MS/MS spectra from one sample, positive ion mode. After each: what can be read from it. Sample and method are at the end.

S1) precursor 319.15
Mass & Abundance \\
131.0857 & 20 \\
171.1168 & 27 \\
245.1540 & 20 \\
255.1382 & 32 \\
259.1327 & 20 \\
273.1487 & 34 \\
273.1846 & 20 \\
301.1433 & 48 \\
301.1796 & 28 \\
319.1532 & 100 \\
Low-mass fragments fit 131.0857 C10H11+. Retention time: 429 s.

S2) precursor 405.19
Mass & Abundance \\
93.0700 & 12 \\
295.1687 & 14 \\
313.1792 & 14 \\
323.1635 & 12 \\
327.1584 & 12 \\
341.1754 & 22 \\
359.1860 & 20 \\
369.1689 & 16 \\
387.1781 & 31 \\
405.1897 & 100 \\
Low-mass fragments fit 93.0700 C7H9+. Retention time: 449 s.

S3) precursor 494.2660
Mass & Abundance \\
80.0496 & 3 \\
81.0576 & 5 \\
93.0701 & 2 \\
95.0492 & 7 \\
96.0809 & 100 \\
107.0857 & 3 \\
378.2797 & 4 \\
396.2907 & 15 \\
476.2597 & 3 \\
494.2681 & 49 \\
Low-mass fragments fit 96.0809 C6H10N+, 95.0492 C6H7O+. Retention time: 462 s.

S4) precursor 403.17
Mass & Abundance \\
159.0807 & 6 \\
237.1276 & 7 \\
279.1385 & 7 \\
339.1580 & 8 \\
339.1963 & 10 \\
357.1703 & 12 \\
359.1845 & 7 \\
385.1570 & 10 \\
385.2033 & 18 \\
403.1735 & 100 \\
Unassigned. Retention time: 436 s.

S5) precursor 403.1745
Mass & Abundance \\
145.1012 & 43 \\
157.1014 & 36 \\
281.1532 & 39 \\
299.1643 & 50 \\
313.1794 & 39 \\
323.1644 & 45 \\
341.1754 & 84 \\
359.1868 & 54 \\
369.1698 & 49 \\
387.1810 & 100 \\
Reads as metal adduct ion. Confidence 0.54. Retention time: 426 s.

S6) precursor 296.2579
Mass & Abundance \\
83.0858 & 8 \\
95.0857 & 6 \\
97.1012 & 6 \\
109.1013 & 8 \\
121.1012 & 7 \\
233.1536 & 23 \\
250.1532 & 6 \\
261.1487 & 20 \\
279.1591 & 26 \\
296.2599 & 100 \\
Low-mass fragments fit 121.1012 C9H13+, 109.1013 C8H13+, 97.1012 C7H13+, 95.0857 C7H11+, 83.0858 C6H11+. Retention time: 466 s.

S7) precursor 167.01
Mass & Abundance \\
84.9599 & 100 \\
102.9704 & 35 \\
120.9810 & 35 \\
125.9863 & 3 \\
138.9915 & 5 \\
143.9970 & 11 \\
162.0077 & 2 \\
Probably not a sample metabolite as such: calcium adduct ion, CaC3H8N2O2Na+. Confidence 0.86. Retention time: 469 s.

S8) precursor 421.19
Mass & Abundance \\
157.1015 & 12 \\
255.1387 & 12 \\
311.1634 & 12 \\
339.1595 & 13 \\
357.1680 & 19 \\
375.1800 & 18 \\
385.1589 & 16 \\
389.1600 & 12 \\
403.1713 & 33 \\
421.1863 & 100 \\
No annotation. Retention time: 429 s.

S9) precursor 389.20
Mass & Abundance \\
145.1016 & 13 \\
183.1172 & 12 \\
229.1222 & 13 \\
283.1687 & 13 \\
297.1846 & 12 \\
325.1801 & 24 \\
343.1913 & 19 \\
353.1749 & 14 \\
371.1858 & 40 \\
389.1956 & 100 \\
No annotation. Retention time: 460 s.

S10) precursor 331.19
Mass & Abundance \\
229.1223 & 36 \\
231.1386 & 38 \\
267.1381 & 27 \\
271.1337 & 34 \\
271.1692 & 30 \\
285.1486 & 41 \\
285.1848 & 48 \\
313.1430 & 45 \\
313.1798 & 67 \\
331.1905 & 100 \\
Unassigned. Retention time: 427 s.

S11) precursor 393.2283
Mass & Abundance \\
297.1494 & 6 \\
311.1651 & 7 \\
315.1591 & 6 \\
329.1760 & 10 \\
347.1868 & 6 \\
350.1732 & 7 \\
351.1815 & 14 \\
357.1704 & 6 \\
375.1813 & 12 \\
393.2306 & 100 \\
No annotation. Retention time: 432 s.

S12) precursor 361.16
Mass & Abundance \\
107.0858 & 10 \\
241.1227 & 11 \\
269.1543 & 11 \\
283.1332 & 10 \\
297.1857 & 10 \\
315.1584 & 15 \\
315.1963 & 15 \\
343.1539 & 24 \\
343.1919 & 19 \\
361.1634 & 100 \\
Probably not a sample metabolite as such: calcium adduct ion, CaC15H31NO4S+. Confidence 0.56. Retention time: 470 s.

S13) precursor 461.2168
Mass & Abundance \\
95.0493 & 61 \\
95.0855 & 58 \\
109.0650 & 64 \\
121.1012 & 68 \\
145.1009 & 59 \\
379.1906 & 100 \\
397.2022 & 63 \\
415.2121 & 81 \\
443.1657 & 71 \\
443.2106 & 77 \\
Low-mass fragments fit 121.1012 C9H13+, 109.0650 C7H9O+, 95.0855 C7H11+, 95.0493 C6H7O+. Retention time: 430 s.

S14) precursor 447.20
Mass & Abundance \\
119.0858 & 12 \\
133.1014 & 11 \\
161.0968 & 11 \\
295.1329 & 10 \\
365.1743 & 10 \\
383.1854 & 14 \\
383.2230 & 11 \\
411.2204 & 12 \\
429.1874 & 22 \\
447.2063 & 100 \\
Low-mass fragments fit 133.1014 C10H13+, 119.0858 C9H11+. Retention time: 437 s.

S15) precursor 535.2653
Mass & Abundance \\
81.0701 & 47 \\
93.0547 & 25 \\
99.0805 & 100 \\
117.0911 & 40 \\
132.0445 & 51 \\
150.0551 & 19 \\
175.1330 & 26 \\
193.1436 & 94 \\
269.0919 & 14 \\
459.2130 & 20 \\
Low-mass fragments fit 117.0911 C6H13O2+, 99.0805 C6H11O+, 93.0547 C3H9O3+, 81.0701 C6H9+. Retention time: 438 s.

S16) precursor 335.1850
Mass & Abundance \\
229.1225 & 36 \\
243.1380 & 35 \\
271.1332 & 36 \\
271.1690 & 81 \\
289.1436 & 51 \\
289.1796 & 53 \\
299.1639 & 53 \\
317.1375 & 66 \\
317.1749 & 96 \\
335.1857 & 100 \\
Unknown. Retention time: 440 s.

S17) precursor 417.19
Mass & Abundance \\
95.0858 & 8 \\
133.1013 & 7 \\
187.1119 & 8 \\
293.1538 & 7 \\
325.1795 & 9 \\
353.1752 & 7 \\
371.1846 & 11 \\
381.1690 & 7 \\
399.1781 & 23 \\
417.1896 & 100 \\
Low-mass fragments fit 133.1013 C10H13+, 95.0858 C7H11+. Retention time: 436 s.

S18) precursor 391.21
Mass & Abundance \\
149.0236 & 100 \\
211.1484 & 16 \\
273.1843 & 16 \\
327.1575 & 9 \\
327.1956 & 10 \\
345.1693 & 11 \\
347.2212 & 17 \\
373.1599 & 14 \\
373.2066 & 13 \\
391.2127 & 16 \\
No confident match or formula. Retention time: 441 s.

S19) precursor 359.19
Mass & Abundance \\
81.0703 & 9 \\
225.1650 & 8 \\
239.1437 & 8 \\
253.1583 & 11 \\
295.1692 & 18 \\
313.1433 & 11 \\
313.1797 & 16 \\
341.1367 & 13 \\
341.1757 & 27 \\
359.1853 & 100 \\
Low-mass fragments fit 81.0703 C6H9+. Retention time: 450 s.

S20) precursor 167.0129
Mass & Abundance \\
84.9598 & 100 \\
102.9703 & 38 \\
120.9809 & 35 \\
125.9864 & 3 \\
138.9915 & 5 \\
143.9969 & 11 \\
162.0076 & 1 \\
Reads as inorganic or metal-containing ion. Confidence 0.80. Retention time: 463 s.

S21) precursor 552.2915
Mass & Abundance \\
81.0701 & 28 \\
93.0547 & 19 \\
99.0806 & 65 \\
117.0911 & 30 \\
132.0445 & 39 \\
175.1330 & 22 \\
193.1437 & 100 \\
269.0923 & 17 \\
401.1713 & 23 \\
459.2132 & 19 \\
Low-mass fragments fit 117.0911 C6H13O2+, 99.0806 C6H11O+, 93.0547 C3H9O3+, 81.0701 C6H9+. Retention time: 439 s.

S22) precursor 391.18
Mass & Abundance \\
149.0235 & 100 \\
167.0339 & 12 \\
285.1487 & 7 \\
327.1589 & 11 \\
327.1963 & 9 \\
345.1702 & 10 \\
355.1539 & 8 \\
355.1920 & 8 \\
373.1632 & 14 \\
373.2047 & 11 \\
Probably not a sample metabolite as such: calcium adduct ion, CaC17H34NO4Cl+. Confidence 0.56. Retention time: 460 s.

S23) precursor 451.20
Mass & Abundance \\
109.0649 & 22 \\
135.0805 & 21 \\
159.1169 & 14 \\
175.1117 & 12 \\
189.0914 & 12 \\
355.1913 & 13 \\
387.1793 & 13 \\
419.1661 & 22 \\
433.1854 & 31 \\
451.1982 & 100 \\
Low-mass fragments fit 159.1169 C12H15+, 135.0805 C9H11O+, 109.0649 C7H9O+. Retention time: 445 s.

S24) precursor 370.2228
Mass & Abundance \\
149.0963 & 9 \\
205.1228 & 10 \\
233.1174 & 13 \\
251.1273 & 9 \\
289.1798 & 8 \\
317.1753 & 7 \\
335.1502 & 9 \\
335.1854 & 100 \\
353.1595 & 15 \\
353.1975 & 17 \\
Low-mass fragments fit 149.0963 C10H13O+. Retention time: 445 s.

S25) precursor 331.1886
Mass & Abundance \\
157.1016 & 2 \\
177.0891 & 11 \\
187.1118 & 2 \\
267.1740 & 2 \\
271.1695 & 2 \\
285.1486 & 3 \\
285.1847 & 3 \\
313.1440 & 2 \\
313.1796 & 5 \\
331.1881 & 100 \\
Unassigned. Retention time: 470 s.

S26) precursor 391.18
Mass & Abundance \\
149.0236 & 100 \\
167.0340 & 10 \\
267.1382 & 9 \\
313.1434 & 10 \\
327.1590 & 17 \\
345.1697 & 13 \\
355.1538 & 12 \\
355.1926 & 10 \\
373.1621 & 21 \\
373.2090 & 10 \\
Probably not a sample metabolite as such: calcium adduct ion, CaC17H34NO4Cl+. Confidence 0.56. Retention time: 433 s.

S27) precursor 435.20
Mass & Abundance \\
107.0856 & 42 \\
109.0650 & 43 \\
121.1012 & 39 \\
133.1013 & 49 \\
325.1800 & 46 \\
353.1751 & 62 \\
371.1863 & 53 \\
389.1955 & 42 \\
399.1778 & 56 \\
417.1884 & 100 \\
Low-mass fragments fit 133.1013 C10H13+, 121.1012 C9H13+, 109.0650 C7H9O+, 107.0856 C8H11+. Retention time: 431 s.

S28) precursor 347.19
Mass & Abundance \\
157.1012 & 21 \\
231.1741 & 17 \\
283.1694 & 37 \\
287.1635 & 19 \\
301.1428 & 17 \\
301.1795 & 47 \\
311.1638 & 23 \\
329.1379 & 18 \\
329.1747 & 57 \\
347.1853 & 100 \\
No confident match or formula. Retention time: 457 s.

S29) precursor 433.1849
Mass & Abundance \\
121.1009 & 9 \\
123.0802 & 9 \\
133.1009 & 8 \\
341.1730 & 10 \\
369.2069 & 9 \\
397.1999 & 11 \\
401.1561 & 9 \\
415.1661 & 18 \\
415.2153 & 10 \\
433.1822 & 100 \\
Low-mass fragments fit 133.1009 C10H13+, 121.1009 C9H13+. Retention time: 448 s.

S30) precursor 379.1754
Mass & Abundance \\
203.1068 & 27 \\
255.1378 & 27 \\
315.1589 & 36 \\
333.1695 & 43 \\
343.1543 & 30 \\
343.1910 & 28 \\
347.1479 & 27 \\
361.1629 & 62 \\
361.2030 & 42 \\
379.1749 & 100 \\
No annotation. Retention time: 461 s.

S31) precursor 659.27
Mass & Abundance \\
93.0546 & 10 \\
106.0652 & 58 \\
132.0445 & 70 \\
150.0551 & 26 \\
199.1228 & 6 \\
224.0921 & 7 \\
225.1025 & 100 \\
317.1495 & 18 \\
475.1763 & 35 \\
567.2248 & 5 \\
Low-mass fragments fit 106.0652 C7H8N+, 93.0546 C3H9O3+. Retention time: 464 s.

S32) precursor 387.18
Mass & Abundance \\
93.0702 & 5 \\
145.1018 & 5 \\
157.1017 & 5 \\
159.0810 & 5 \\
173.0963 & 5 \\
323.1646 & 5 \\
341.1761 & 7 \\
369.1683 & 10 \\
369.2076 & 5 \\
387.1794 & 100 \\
Low-mass fragments fit 93.0702 C7H9+. Retention time: 448 s.

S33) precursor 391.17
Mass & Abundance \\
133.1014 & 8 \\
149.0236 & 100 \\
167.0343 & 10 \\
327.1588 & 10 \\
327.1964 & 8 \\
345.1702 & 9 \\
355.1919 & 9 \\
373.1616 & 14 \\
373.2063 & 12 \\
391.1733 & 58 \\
Probably not a sample metabolite as such: calcium adduct ion, CaC16H33NO5S+. Confidence 0.53. Retention time: 452 s.

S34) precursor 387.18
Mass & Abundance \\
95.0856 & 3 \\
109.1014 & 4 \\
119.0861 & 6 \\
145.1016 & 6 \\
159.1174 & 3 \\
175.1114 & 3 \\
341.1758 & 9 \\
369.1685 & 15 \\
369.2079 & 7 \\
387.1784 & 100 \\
Low-mass fragments fit 159.1174 C12H15+, 119.0861 C9H11+, 109.1014 C8H13+, 95.0856 C7H11+. Retention time: 469 s.

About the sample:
Source given for the study: environmental samples
Instrument: Q Exactive
Sample metadata: method: C18 reverse phase, positive ESI, Q Exactive; extract: PPL solid-phase extraction, methanol elution; material: seawater dissolved organic matter; latitude and longitude as deposited: 34.85 N, 121.45 W
Title: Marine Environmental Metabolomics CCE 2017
